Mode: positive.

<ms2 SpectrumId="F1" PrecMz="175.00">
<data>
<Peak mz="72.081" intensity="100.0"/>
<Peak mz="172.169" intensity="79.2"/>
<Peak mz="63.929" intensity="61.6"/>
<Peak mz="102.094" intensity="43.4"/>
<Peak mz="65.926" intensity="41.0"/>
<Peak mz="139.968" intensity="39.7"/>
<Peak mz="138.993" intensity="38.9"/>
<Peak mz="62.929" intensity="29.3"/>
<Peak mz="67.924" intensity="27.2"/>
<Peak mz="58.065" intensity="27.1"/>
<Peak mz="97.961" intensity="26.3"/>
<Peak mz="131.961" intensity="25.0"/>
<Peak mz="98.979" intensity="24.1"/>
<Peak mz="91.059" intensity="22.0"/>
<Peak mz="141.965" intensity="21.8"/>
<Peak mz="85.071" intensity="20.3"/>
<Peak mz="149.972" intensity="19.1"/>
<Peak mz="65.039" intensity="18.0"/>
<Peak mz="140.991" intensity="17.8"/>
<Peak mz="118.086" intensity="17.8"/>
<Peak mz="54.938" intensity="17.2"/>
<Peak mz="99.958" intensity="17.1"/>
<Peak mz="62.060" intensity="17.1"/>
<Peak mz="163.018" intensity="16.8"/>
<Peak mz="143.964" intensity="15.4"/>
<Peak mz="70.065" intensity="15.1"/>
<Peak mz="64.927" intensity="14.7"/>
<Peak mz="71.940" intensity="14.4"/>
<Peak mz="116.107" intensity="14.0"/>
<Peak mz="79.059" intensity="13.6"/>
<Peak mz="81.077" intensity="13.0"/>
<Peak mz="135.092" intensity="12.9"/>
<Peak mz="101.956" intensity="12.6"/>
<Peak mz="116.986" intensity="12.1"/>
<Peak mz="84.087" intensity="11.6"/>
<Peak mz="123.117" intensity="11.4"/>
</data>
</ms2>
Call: Likely inorganic or metal-containing ion. A better scan would help confirm this. Eluted at 7.0 min.

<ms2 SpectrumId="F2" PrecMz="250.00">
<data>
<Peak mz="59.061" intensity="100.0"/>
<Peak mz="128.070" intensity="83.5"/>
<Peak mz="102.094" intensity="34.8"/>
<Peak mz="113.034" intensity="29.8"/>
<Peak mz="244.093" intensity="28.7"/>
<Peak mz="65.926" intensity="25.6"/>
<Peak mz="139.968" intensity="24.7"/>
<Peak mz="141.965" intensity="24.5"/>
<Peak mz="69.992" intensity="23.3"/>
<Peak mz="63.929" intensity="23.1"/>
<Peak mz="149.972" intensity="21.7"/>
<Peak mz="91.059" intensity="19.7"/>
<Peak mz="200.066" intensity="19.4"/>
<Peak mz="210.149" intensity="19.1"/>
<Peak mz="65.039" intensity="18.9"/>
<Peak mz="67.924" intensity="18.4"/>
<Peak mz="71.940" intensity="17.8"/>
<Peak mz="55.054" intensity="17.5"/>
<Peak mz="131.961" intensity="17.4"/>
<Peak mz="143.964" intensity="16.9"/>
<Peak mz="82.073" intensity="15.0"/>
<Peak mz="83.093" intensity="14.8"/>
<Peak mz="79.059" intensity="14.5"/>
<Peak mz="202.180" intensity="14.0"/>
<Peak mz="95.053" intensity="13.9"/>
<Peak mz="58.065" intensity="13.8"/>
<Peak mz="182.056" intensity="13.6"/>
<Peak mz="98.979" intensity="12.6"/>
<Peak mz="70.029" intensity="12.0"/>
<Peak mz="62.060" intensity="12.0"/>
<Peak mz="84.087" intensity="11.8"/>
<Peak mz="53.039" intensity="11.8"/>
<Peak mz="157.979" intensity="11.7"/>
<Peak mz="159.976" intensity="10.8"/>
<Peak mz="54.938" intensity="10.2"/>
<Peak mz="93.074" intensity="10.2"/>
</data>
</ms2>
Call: Likely inorganic or metal-containing ion. A better scan would help confirm this. Eluted at 7.0 min.

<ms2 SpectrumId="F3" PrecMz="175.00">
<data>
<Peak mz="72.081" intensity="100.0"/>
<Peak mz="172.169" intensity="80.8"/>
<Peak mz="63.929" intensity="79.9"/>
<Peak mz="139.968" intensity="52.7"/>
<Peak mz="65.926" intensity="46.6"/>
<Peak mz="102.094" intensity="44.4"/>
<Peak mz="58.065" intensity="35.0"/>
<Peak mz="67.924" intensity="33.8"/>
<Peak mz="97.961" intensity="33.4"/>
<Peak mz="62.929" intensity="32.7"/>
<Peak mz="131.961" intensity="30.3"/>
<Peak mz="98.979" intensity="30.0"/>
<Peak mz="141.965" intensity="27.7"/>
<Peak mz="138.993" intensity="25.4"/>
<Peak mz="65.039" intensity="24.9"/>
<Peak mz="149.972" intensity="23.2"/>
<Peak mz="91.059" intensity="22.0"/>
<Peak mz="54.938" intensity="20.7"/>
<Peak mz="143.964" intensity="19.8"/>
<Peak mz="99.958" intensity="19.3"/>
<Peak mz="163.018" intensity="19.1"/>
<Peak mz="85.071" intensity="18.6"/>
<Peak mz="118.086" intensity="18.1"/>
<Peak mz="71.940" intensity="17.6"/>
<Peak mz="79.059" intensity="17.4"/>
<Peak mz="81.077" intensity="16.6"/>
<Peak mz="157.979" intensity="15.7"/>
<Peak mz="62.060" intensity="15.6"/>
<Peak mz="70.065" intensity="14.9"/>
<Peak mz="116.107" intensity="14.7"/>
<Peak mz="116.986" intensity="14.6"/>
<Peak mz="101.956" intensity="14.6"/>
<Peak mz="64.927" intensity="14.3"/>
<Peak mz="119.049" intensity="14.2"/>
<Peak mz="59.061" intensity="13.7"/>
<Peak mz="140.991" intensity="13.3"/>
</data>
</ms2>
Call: Likely inorganic or metal-containing ion. A better scan would help confirm this. Eluted at 7.0 min.

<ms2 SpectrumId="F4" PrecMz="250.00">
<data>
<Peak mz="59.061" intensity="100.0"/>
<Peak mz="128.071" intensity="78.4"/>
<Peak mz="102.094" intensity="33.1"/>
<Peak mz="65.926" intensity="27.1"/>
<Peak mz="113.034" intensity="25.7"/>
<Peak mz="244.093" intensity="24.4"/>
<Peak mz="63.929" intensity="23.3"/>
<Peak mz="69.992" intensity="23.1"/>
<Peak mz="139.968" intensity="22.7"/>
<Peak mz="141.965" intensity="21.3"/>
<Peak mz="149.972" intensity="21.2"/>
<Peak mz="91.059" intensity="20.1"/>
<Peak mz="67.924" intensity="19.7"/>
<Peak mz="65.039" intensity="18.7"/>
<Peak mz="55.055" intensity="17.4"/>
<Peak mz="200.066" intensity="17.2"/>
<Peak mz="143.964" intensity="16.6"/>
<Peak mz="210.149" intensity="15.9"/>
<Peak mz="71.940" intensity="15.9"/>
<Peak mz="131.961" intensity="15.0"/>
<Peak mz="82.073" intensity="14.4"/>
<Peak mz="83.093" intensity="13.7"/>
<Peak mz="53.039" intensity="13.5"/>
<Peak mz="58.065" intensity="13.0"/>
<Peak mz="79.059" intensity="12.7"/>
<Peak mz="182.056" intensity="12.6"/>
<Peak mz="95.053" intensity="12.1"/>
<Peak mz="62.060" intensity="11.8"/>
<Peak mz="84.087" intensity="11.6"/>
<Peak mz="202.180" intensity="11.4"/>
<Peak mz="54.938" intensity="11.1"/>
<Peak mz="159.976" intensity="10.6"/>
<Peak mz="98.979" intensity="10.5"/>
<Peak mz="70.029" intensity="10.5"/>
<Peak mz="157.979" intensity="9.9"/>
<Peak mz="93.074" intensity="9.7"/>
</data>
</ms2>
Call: Likely inorganic or metal-containing ion. A better scan would help confirm this. Eluted at 7.0 min.

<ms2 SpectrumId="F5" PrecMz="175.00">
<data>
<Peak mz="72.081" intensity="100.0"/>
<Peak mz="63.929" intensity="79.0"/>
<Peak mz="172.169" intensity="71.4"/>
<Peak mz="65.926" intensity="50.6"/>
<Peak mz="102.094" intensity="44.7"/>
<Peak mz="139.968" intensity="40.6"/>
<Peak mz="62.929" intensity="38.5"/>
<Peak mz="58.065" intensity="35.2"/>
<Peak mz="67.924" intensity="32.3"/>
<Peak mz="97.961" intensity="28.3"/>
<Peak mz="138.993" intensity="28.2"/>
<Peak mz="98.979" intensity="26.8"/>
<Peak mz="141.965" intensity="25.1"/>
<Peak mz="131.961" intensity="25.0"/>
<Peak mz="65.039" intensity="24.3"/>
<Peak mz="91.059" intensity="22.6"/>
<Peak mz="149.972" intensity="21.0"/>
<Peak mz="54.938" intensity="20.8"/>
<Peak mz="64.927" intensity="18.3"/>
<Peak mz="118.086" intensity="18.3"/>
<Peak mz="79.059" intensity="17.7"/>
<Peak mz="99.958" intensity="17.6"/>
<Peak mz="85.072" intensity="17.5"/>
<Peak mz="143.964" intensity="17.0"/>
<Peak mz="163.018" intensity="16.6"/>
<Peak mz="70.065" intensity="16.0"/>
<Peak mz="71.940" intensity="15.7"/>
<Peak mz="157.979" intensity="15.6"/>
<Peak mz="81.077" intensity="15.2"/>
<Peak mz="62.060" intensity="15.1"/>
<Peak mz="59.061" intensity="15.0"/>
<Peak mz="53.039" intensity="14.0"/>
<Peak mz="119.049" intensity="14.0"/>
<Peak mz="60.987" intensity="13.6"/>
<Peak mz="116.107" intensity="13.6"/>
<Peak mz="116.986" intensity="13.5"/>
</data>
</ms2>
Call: Likely inorganic or metal-containing ion. A better scan would help confirm this. Eluted at 7.0 min.

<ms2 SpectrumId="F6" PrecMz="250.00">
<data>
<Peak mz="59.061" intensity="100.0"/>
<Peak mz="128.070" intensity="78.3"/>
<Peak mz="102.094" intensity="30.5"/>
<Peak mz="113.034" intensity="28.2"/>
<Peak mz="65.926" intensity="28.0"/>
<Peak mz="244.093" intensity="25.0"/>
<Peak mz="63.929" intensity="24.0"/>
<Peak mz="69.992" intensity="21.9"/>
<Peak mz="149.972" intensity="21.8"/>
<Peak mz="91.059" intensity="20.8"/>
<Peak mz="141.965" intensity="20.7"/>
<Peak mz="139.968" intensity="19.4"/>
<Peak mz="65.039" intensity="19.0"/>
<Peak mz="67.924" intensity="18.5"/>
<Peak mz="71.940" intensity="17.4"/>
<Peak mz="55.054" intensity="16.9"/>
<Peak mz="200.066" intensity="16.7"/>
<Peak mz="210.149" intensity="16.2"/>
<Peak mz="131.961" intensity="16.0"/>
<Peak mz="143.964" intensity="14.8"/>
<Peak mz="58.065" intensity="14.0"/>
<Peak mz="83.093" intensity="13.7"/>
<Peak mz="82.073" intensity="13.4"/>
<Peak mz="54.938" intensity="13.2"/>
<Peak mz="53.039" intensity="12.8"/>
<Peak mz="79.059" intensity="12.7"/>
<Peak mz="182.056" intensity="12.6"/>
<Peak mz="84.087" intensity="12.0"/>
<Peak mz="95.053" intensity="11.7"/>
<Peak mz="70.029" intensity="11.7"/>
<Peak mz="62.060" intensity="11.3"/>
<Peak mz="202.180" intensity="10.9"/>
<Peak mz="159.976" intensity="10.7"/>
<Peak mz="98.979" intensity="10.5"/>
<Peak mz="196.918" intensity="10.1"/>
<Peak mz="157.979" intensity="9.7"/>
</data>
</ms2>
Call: Likely inorganic or metal-containing ion. A better scan would help confirm this. Eluted at 7.0 min.

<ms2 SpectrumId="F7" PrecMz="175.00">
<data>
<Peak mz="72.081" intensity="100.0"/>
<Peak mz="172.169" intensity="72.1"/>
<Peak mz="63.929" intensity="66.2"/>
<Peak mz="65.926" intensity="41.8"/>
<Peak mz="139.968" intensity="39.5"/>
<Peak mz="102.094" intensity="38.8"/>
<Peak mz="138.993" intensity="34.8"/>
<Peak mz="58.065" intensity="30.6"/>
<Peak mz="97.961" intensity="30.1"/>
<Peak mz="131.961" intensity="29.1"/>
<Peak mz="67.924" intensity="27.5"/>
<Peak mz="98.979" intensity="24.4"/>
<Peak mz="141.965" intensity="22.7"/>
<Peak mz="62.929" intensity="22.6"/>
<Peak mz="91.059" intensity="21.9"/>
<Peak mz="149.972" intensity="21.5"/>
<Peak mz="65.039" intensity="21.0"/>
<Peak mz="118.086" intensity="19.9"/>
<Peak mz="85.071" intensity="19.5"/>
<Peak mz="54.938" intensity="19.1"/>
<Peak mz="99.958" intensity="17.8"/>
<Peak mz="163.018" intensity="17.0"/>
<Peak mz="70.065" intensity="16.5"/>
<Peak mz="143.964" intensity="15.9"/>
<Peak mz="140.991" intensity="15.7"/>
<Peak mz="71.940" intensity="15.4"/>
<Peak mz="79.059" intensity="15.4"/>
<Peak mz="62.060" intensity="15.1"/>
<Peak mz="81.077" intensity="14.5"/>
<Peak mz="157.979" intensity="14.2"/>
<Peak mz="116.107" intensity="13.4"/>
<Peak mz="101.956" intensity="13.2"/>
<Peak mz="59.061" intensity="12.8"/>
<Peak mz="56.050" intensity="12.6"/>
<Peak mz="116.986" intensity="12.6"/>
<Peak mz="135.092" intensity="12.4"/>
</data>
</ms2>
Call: Likely inorganic or metal-containing ion. A better scan would help confirm this. Eluted at 7.0 min.

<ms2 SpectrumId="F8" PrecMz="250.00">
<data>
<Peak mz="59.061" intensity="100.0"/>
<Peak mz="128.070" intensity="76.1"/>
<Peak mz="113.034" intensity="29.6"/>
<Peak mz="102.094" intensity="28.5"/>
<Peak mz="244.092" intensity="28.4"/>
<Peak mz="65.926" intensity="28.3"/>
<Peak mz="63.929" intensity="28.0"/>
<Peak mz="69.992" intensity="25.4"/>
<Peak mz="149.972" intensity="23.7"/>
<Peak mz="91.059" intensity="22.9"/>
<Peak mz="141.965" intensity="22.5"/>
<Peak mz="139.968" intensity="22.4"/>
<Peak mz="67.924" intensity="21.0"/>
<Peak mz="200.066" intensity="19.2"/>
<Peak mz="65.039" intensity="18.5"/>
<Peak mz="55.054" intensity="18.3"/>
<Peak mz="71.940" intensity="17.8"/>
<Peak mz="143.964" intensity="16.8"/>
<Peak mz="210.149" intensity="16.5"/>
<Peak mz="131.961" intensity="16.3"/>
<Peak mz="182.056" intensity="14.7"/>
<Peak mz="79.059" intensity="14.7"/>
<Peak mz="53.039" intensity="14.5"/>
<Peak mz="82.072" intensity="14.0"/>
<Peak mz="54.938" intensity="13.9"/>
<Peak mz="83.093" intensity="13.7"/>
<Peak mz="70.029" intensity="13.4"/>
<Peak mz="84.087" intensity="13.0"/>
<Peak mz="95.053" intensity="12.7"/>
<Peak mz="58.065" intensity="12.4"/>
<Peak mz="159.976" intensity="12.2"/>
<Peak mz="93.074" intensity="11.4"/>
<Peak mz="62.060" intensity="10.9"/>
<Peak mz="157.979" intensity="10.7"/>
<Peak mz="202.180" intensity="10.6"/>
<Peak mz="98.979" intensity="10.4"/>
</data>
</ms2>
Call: Likely inorganic or metal-containing ion. A better scan would help confirm this. Eluted at 7.0 min.

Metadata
Organism listed for the study: Air samples (PM2.5)
Mass spectrometer: Q Exactive HF-X
Sample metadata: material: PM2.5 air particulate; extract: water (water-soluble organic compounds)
Data set: MCOH LC-Orbitrap HRMS ESI+ WSOC Dataset
